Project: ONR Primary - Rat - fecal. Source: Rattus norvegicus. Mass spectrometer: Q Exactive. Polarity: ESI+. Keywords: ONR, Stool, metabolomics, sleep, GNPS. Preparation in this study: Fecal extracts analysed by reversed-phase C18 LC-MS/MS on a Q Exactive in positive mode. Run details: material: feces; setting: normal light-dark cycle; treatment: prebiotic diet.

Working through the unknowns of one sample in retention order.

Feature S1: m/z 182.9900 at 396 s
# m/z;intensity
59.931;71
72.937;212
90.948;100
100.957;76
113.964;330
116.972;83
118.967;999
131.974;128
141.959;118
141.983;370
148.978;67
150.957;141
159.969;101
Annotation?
Likely inorganic or metal-containing ion.

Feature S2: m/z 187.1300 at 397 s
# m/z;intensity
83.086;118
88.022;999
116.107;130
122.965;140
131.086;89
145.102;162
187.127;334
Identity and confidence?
By mass alone: 116.107 C6H14NO+. No formula scored well. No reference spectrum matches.

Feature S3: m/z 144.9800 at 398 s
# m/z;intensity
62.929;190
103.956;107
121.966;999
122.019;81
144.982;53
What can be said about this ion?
Likely inorganic or metal-containing ion.

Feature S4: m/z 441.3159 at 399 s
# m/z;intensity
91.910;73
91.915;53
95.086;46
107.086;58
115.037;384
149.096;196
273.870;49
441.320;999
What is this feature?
By mass alone: 149.096 C10H13O+, 107.086 C8H11+, 95.086 C7H11+. No formula scored well. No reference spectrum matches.

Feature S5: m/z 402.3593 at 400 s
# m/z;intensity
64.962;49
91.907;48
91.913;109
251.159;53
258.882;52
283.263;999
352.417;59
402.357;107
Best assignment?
Tentatively 2-hexadecanoyloxyethyl-bis(2-hydroxyethyl)-methylazanium, CCCCCCCCCCCCCCCC(=O)OCC[N+](C)(CCO)CCO or a related isomer (C23H48NO4, [M]+). This scan alone may not settle the call.
Peak formulas, by exact mass: 283.263: C18H35O2+ | 402.357: precursor
Candidates, with the chance of each: 2-hexadecanoyloxyethyl-bis(2-hydroxyethyl)-methylazanium, CCCCCCCCCCCCCCCC(=O)OCC[N+](C)(CCO)CCO as [M]+ 0.61 | 2-[2-[2-(methylamino)ethoxy]ethoxy]ethyl hexadecanoate, CCCCCCCCCCCCCCCC(=O)OCCOCCOCCNC as [M+H]+ 0.03 | other 0.36

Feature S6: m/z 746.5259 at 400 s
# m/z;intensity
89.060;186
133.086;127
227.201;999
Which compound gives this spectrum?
Likely CCCCCCCCCCCC(=O)OCCOCCOCCOCCOCCOCCOCCOCCOCCOCCOCCOCCO or a close isomer (C36H72O14, [M+NH4]+).
Peak formulas, by exact mass: 89.060: C4H9O2+ | 133.086: C6H13O3+ | 227.201: C14H27O2+
Candidates for C36H72O14 [M+NH4]+, with the chance of each: CCCCCCCCCCCC(=O)OCCOCCOCCOCCOCCOCCOCCOCCOCCOCCOCCOCCO 0.70 | other 0.30

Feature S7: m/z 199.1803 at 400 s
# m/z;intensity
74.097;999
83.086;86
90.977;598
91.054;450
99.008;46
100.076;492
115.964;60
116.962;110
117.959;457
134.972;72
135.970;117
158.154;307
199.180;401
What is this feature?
Ion formula probably C11H23N2O+. Likely class: Organic carbonic acids and derivatives.
Peak formulas, by exact mass: 74.097: C4H12N+ | 83.086: C6H11+ | 91.054: C7H7+ | 100.076: C5H10NO+ (loss of C6H13N) | 158.154: C9H20NO+ (loss of C2H3N) | 199.180: precursor

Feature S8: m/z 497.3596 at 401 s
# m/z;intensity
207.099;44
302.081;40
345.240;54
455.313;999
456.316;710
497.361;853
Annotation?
Ion formula probably C30H50NaO4+. This scan alone may not settle the call.
Peak formulas, by exact mass: 207.099: C10H16NaO3+ | 345.240: C20H34NaO3+ | 455.313: C27H44NaO4+ (loss of C3H6) | 497.361: precursor
Candidates for C30H50O4 [M+Na]+, with the chance of each: Bryodulcosigenin, CC(CCC(O)C(C)(C)O)C1CCC2(C)C3CC=C4C(CCC(O)C4(C)C)C3(C)C(=O)CC12C 0.26 | other 0.74
